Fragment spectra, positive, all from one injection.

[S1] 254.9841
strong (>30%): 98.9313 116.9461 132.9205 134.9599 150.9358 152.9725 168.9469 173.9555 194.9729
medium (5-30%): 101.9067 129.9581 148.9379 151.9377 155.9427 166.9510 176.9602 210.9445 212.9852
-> Likely inorganic or metal-containing ion. tR 2 s.

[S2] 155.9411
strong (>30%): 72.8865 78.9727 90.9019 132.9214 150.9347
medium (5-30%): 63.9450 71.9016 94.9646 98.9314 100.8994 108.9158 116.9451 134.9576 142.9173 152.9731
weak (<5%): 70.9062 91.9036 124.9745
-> Likely inorganic or metal-containing ion. tR 3 s.

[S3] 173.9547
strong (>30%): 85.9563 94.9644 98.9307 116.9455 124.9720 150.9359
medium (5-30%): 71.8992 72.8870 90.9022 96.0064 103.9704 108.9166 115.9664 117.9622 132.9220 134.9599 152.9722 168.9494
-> Likely inorganic or metal-containing ion. tR 4 s.

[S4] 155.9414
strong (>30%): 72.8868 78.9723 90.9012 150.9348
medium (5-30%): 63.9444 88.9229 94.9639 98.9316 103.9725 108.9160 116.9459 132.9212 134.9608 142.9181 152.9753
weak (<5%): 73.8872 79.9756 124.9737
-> Likely inorganic or metal-containing ion. tR 5 s.

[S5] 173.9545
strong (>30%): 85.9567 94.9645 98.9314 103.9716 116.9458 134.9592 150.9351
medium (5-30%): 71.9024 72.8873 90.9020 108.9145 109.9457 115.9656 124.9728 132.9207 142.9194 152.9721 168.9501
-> Likely inorganic or metal-containing ion. tR 6 s.

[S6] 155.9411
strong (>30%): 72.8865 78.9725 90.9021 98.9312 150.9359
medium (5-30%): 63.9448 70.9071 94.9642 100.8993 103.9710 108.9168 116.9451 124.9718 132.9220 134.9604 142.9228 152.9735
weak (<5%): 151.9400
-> Likely inorganic or metal-containing ion. tR 7 s.

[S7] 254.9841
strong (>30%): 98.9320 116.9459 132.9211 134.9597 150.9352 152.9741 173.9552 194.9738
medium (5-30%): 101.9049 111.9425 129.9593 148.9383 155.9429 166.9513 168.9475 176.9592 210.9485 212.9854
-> Likely inorganic or metal-containing ion. tR 7 s.

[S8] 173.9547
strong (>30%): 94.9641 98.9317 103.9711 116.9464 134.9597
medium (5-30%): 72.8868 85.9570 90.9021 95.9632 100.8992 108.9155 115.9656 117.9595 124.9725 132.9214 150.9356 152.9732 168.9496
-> Likely inorganic or metal-containing ion. tR 8 s.

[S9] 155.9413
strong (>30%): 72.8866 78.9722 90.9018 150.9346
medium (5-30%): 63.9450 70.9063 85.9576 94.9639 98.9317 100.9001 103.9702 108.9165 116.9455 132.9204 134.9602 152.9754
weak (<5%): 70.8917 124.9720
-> Likely inorganic or metal-containing ion. tR 9 s.

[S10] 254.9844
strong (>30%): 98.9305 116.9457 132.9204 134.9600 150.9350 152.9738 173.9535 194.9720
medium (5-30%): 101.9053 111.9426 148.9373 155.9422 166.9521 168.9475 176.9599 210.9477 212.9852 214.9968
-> Likely inorganic or metal-containing ion. tR 10 s.

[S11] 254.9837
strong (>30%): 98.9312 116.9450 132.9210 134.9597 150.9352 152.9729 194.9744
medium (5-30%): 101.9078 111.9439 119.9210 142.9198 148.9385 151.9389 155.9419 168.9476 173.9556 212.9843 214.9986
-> Likely inorganic or metal-containing ion. tR 10 s.

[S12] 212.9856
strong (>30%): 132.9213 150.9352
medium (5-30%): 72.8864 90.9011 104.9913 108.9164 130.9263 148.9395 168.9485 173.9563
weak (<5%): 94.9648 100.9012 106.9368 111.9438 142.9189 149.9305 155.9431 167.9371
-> Likely inorganic or metal-containing ion. tR 12 s.

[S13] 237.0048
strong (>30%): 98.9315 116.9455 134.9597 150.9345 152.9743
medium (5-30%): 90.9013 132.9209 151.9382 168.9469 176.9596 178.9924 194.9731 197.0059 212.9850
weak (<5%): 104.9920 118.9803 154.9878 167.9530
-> Likely inorganic or metal-containing ion. tR 12 s.

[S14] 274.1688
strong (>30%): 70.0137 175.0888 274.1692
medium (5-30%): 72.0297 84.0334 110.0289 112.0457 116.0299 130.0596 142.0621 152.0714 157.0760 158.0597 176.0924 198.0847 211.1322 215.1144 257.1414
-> Neutral losses: NH3 to 257.1414. tR 18 s.

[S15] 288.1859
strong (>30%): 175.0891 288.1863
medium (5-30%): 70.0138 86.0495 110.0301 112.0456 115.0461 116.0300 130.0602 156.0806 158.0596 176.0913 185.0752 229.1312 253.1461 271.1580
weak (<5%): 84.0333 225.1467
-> Neutral losses: NH3 to 271.1580. tR 24 s.

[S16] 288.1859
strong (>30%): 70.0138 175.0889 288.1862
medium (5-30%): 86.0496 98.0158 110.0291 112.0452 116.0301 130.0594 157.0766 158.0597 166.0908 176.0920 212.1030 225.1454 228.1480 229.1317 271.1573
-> Neutral losses: NH3 to 271.1573. tR 26 s.

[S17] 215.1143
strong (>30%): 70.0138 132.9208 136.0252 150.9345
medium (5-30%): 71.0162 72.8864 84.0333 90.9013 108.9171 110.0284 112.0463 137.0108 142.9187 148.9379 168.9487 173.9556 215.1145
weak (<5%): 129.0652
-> Likely inorganic or metal-containing ion. This scan alone may not settle the call. tR 27 s.

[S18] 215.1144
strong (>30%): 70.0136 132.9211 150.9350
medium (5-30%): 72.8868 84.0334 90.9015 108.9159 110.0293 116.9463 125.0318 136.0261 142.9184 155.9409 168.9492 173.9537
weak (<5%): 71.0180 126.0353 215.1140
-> Likely inorganic or metal-containing ion. This scan alone may not settle the call. tR 29 s.

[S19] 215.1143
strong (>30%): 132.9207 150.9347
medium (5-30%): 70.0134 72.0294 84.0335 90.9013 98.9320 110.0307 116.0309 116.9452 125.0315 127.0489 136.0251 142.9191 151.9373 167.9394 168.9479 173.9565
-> Likely inorganic or metal-containing ion. tR 32 s.

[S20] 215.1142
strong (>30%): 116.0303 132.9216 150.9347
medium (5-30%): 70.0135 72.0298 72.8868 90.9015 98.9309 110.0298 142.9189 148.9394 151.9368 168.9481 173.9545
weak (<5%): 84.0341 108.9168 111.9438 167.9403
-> Likely inorganic or metal-containing ion. tR 46 s.

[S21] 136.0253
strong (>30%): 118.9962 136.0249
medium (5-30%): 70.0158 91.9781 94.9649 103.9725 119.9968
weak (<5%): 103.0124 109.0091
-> Tentative formulas, best first: C3H6NO5+ (score 0.49, explains 34%). tR 48 s.

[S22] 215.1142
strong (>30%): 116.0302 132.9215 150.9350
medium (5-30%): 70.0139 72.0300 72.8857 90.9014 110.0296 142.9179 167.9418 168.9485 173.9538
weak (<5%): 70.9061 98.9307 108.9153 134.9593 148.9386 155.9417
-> Likely inorganic or metal-containing ion. tR 48 s.

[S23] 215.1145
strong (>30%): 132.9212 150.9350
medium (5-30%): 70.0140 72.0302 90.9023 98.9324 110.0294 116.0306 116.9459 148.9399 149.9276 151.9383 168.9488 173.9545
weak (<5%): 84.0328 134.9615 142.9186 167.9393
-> Likely inorganic or metal-containing ion. tR 53 s.

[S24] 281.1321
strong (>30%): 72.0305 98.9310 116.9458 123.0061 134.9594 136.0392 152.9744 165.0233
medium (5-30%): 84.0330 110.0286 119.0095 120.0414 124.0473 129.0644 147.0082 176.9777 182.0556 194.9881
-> Likely metal adduct ion. tR 54 s.

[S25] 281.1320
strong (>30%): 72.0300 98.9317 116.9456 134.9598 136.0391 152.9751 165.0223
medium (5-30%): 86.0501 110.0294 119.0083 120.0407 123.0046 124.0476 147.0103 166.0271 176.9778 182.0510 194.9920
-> Likely metal adduct ion. tR 55 s.

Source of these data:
Mass spectrometer: impact HD
Sample: setting: growth temperature 28 C; extract: methanol; medium: DSMZ medium 830; run type: medium control
Data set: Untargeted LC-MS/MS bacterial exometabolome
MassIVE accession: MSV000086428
